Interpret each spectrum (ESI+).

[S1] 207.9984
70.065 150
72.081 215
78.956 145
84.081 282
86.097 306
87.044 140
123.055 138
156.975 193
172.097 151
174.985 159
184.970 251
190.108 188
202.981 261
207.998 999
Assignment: Mass differences fit C5H7NO3 to 78.956. RT 0.3 min.

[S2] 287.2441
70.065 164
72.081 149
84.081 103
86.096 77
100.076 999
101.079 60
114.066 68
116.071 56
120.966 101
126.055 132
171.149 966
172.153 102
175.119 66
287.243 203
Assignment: Tentatively N1,N12-Diacetylspermine, CC(=O)NCCCNCCCCNCCCNC(C)=O (C14H30N4O2, [M+H]+). (p = 0.70). RT 0.4 min.
Ranked candidates for C14H30N4O2 [M+H]+: N1,N12-Diacetylspermine, CC(=O)NCCCNCCCCNCCCNC(C)=O 70%; not listed 30%
Peaks: 70.065: C4H8N+; 72.081: C4H10N+; 84.081: C5H10N+; 86.096: C5H12N+; 100.076: C5H10NO+ loss of C9H21N3O; 114.066: C4H8N3O+ loss of C10H23NO; 116.071: C5H10NO2+ loss of C9H21N3; 126.055: C6H8NO2+ loss of C8H23N3; 171.149: C9H19N2O+ loss of C5H12N2O; 175.119: C6H15N4O2+ loss of C8H16; 287.243: C14H31N4O2+ (precursor)

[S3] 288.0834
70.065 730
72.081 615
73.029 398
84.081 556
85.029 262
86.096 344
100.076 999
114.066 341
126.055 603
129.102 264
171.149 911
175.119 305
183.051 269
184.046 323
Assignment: Small ions: 86.096 C5H12N+, 85.029 C4H5O2+, 84.081 C5H10N+, 73.029 C3H5O2+, 72.081 C4H10N+, 70.065 C4H8N+. Possible markers: 86.096 (leucine or isoleucine immonium), 84.081 (lysine or pipecolate immonium), 70.065 (proline immonium). RT 0.4 min.

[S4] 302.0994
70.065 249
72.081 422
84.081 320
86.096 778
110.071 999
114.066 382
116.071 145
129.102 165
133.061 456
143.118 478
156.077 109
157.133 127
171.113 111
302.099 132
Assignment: Tentative composition C14H17NNaO5+. This ion alone may not settle the call. (p = 0.60). RT 0.5 min.
Peaks: 70.065: C4H8N+; 72.081: C4H10N+; 84.081: C5H10N+; 86.096: C5H12N+; 116.071: C5H10NO2+ loss of C9H7NaO3; 302.099: C14H17NNaO5+ (precursor)

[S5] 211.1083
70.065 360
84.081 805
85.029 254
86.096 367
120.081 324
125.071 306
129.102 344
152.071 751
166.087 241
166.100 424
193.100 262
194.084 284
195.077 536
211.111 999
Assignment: Mass differences fit CH3NO to 166.087. Candidate ion formulas, none certain: C10H15N2O3+ (91% of fragment height). Top candidate: [M+H]+ of C10H14N2O3. If C10H15N2O3+: assigned ions: 195.077 C9H11N2O3+, 166.087 C9H12NO2+, 152.071 C8H10NO2+, 129.102 C6H13N2O+, 125.071 C6H9N2O+, 120.081 C8H10N+, 86.096 C5H12N+, 85.029 C4H5O2+, 84.081 C5H10N+, 70.065 C4H8N+. RT 0.5 min.

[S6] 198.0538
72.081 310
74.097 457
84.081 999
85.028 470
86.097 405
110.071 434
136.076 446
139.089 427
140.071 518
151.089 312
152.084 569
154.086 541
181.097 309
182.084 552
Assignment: Small ions: 86.097 C5H12N+, 84.081 C5H10N+, 74.097 C4H12N+, 72.081 C4H10N+. Possible markers: 86.097 (leucine or isoleucine immonium), 84.081 (lysine or pipecolate immonium). RT 0.7 min.

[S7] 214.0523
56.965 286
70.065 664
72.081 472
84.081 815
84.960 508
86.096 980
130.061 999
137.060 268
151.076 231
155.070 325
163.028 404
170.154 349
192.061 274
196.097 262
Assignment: Candidate ion formulas, none certain: C9H12NO3S+ (63% of fragment height). Top candidate: [M+H]+ of C9H11NO3S. If C9H12NO3S+: peaks explained: 155.070 C8H11O3+, 151.076 C9H11O2+, 137.060 C8H9O2+, 84.081 C5H10N+, 70.065 C4H8N+. RT 1.2 min.

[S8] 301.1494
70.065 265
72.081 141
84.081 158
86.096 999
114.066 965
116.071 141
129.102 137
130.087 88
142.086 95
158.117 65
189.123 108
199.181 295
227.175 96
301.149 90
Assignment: Likely formula C12H20N4O5 ([M+H]+, ion C12H21N4O5+). (p = 0.82). RT 1.3 min.
Peaks: 70.065: C4H8N+; 72.081: C4H10N+; 84.081: C5H10N+; 86.096: C5H12N+; 114.066: C4H8N3O+ loss of C8H13NO4; 129.102: C6H13N2O+ loss of C6H8N2O4; 130.087: C6H12NO2+ loss of C6H9N3O3; 142.086: C7H12NO2+ loss of C5H9N3O3; 158.117: C8H16NO2+ loss of C4H5N3O3; 189.123: C8H17N2O3+ loss of C4H4N2O2; 301.149: C12H21N4O5+ (precursor)

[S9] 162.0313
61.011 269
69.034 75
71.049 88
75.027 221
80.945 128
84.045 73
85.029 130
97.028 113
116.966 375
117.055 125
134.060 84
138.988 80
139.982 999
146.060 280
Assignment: Small ions: 85.029 C4H5O2+, 84.045 C4H6NO+. RT 1.3 min.

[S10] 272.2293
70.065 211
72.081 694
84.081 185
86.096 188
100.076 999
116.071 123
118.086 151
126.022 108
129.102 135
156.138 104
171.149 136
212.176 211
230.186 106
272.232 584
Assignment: Small ions: 72.081 C4H10N+, 70.065 C4H8N+. Possible markers: 70.065 (proline immonium). RT 1.4 min.

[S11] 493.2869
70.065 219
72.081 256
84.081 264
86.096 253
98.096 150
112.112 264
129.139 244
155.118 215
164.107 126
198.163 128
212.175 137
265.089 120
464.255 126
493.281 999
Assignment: Small ions: 129.139 C7H17N2+, 112.112 C7H14N+, 98.096 C6H12N+, 86.096 C5H12N+, 84.081 C5H10N+, 72.081 C4H10N+, 70.065 C4H8N+. Possible markers: 86.096 (leucine or isoleucine immonium), 84.081 (lysine or pipecolate immonium), 70.065 (proline immonium). RT 1.5 min.

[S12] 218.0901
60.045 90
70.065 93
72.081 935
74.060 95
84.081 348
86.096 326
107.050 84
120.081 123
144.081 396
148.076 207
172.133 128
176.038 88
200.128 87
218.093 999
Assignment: Small ions: 120.081 C8H10N+, 107.050 C7H7O+, 86.096 C5H12N+, 84.081 C5H10N+, 74.060 C3H8NO+, 72.081 C4H10N+, 70.065 C4H8N+, 60.045 C2H6NO+. Possible markers: 86.096 (leucine or isoleucine immonium), 84.081 (lysine or pipecolate immonium). RT 1.6 min.

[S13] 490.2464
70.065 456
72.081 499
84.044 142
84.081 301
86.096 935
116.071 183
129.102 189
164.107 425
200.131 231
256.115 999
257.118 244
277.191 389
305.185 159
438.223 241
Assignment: Small ions: 116.071 C5H10NO2+, 86.096 C5H12N+, 84.081 C5H10N+, 84.044 C4H6NO+, 72.081 C4H10N+, 70.065 C4H8N+. Possible markers: 86.096 (leucine or isoleucine immonium), 84.081 (lysine or pipecolate immonium), 70.065 (proline immonium). RT 1.6 min.

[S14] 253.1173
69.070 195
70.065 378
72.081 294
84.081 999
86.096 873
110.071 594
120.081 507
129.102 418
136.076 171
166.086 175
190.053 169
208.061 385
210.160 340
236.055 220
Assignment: Tentative composition C12H17N2O4+. (p = 0.68). RT 1.7 min.
Peaks: 69.070: C5H9+ loss of C7H8N2O4; 70.065: C4H8N+ loss of C8H9NO4; 72.081: C4H10N+ loss of C8H7NO4; 84.081: C5H10N+ loss of C7H7NO4; 86.096: C5H12N+ loss of C7H5NO4; 120.081: C8H10N+ loss of C4H7NO4; 129.102: C6H13N2O+ loss of C6H4O3; 136.076: C8H10NO+ loss of C4H7NO3; 166.086: C9H12NO2+ loss of C3H5NO2; 208.061: C10H10NO4+ loss of C2H7N

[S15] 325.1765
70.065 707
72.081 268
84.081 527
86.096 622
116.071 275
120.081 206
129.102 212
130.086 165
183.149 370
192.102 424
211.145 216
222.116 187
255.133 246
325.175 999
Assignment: Small ions: 120.081 C8H10N+, 116.071 C5H10NO2+, 86.096 C5H12N+, 84.081 C5H10N+, 72.081 C4H10N+, 70.065 C4H8N+. Possible markers: 120.081 (phenylalanine immonium), 86.096 (leucine or isoleucine immonium), 84.081 (lysine or pipecolate immonium). Candidate ion formulas, none certain: C16H25N2O5+ (92% of fragment height). RT 1.8 min.

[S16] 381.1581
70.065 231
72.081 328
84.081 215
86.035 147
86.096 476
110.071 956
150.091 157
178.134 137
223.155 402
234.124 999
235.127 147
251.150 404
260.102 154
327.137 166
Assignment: Small ions: 86.096 C5H12N+, 84.081 C5H10N+, 72.081 C4H10N+, 70.065 C4H8N+. Possible markers: 86.096 (leucine or isoleucine immonium), 84.081 (lysine or pipecolate immonium), 70.065 (proline immonium). RT 1.8 min.

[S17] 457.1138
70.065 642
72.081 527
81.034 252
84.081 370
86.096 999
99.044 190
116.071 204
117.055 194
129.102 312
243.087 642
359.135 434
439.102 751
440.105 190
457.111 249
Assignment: Tentatively flavin mononucleotide, Cc1cc2nc3c(O)nc(=O)nc-3n(CC(O)C(O)C(O)COP(=O)(O)O)c2cc1C (C17H21N4O9P, [M+H]+). (p = 0.61). RT 1.9 min.
Ranked candidates for C17H21N4O9P [M+H]+: flavin mononucleotide, Cc1cc2nc3c(O)nc(=O)nc-3n(CC(O)C(O)C(O)COP(=O)(O)O)c2cc1C 61%; Cc1cc2nc3c(=O)[nH]c(=O)nc-3n(CC(O)C(OP(=O)(O)O)C(O)CO)c2cc1C 14%; Cc1cc2nc3c(=O)[nH]c(=O)nc-3n(CC(O)C(O)C(CO)OP(=O)(O)O)c2cc1C 9%; Cc1ccc2c(nc3c(=O)[nH]c(=O)nc-3n2CC(O)C(O)C(O)COP(=O)(O)O)c1C 6%; Cc1cc2nc3c(=O)n(P(=O)(O)O)c(=O)nc-3n(CC(O)C(O)C(O)CO)c2cc1C 5%; not listed 5%
Peaks: 70.065: C4H8N+; 72.081: C4H10N+; 81.034: C5H5O+; 84.081: C5H10N+; 86.096: C5H12N+; 99.044: C5H7O2+; 116.071: C5H10NO2+; 117.055: C5H9O3+; 129.102: C6H13N2O+; 359.135: C17H19N4O5+ loss of H3PO4; 439.102: C17H20N4O8P+ loss of H2O; 457.111: C17H22N4O9P+ (precursor)

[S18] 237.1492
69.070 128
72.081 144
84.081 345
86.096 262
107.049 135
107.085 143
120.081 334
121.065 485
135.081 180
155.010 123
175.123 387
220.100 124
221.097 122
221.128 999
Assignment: Small ions: 107.085 C8H11+, 86.096 C5H12N+, 84.081 C5H10N+, 72.081 C4H10N+, 69.070 C5H9+. Possible markers: 86.096 (leucine or isoleucine immonium), 84.081 (lysine or pipecolate immonium). RT 1.9 min.

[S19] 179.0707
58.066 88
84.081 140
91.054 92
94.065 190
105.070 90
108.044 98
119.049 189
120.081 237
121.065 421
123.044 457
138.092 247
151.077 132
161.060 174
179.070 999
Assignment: Mass differences fit H2O to 161.060, C2H4O2 to 119.049, C2H2O3 to 105.070. Small ions: 105.070 C8H9+, 91.054 C7H7+, 58.066 C3H8N+. Possible markers: 91.054 (benzyl or tropylium). RT 2.0 min.

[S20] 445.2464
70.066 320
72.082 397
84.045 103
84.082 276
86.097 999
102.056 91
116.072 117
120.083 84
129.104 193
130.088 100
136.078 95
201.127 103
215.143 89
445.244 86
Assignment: Small ions: 102.056 C4H8NO2+, 86.097 C5H12N+, 84.082 C5H10N+, 84.045 C4H6NO+, 72.082 C4H10N+, 70.066 C4H8N+. Possible markers: 86.097 (leucine or isoleucine immonium), 84.082 (lysine or pipecolate immonium), 70.066 (proline immonium). RT 2.0 min.

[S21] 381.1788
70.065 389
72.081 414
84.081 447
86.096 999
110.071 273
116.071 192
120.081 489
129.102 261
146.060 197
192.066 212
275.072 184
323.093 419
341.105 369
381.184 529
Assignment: Small ions: 120.081 C8H10N+, 116.071 C5H10NO2+, 86.096 C5H12N+, 84.081 C5H10N+, 72.081 C4H10N+, 70.065 C4H8N+. Possible markers: 120.081 (phenylalanine immonium), 86.096 (leucine or isoleucine immonium), 84.081 (lysine or pipecolate immonium). RT 2.0 min.

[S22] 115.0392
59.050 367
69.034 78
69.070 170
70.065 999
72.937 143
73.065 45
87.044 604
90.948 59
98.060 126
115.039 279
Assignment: Mass differences fit CO to 87.044. Small ions: 87.044 C4H7O2+, 59.050 C3H7O+. RT 2.1 min.

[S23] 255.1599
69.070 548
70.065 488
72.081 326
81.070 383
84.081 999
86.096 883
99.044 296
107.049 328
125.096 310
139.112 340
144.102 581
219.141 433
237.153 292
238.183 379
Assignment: Small ions: 86.096 C5H12N+, 84.081 C5H10N+, 81.070 C6H9+, 72.081 C4H10N+, 70.065 C4H8N+, 69.070 C5H9+. Possible markers: 86.096 (leucine or isoleucine immonium), 84.081 (lysine or pipecolate immonium), 70.065 (proline immonium). RT 2.1 min.

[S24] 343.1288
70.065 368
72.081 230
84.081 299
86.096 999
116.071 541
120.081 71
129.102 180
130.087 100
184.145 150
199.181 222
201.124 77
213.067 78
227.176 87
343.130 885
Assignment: Small ions: 120.081 C8H10N+, 116.071 C5H10NO2+, 86.096 C5H12N+, 84.081 C5H10N+, 72.081 C4H10N+, 70.065 C4H8N+. Possible markers: 86.096 (leucine or isoleucine immonium), 84.081 (lysine or pipecolate immonium), 70.065 (proline immonium). RT 2.1 min.

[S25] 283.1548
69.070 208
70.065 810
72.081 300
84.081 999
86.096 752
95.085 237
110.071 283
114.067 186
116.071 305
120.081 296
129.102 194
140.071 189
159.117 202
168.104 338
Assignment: Small ions: 159.117 C12H15+, 120.081 C8H10N+, 116.071 C5H10NO2+, 95.085 C7H11+, 86.096 C5H12N+, 84.081 C5H10N+, 72.081 C4H10N+, 70.065 C4H8N+, 69.070 C5H9+. Possible markers: 120.081 (phenylalanine immonium), 86.096 (leucine or isoleucine immonium), 84.081 (lysine or pipecolate immonium). Candidate ion formulas, none certain: C16H19N4O+ (78% of fragment height). RT 2.1 min.

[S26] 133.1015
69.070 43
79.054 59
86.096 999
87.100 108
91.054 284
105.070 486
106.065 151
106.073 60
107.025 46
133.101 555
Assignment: Mass differences fit C2H4 to 105.070, C3H6 to 91.054. Small ions: 105.070 C8H9+, 91.054 C7H7+, 79.054 C6H7+. Possible markers: 91.054 (benzyl or tropylium). RT 2.2 min.

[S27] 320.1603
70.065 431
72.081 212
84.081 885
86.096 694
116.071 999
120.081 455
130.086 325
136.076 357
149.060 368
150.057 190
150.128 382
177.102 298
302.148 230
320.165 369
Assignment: [M+H]+ of C16H21N3O4; a weak lead is Gly-Phe-Pro, NCC(=O)NC(Cc1ccccc1)C(=O)N1CCCC1C(=O)O or something close to it. (p = 0.70). RT 2.3 min.
Ranked candidates for C16H21N3O4 [M+H]+: Gly-Phe-Pro, NCC(=O)NC(Cc1ccccc1)C(=O)N1CCCC1C(=O)O 70%; not listed 30%
Peaks: 70.065: C4H8N+; 72.081: C4H10N+; 84.081: C5H10N+; 86.096: C5H12N+; 116.071: C5H10NO2+; 120.081: C8H10N+; 130.086: C6H12NO2+ loss of C10H10N2O2; 136.076: C8H10NO+ loss of C8H12N2O3; 149.060: C9H9O2+ loss of C7H13N3O2; 150.128: C10H16N+ loss of C6H6N2O4; 177.102: C10H13N2O+ loss of C6H9NO3; 302.148: C16H20N3O3+ loss of H2O

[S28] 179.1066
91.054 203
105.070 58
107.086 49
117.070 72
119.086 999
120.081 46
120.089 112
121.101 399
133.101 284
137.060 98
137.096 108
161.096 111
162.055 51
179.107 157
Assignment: Likely formula C11H14O2 ([M+H]+, ion C11H15O2+). (p = 0.75). RT 2.3 min.
Peaks: 91.054: C7H7+ loss of C4H8O2; 105.070: C8H9+ loss of C3H6O2; 107.086: C8H11+ loss of C3H4O2; 117.070: C9H9+ loss of C2H6O2; 119.086: C9H11+ loss of C2H4O2; 133.101: C10H13+ loss of CH2O2; 137.060: C8H9O2+ loss of C3H6; 137.096: C9H13O+ loss of C2H2O; 161.096: C11H13O+ loss of H2O; 179.107: C11H15O2+ (precursor)

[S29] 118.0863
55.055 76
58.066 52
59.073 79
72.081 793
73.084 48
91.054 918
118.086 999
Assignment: Ion formula C5H12NO2+; adduct and structure open. RT 2.3 min.

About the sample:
Species: Mus musculus
Acquired on: Q-Exactive
Preparation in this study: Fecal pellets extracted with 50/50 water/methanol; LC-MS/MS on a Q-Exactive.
Genotype: LDLR knockout
Treatment: intermittent hypoxia (IHH)
Material: feces
Dose: 4 weeks
Time: collection 1
Extract: 50/50 water/methanol
Medium: high-fat diet
Latitude and longitude as deposited: 32.84 N, 117.26 W
Setting: In chamber
Cage: 9
Data set: Mouse Fecal Metabolites
Repository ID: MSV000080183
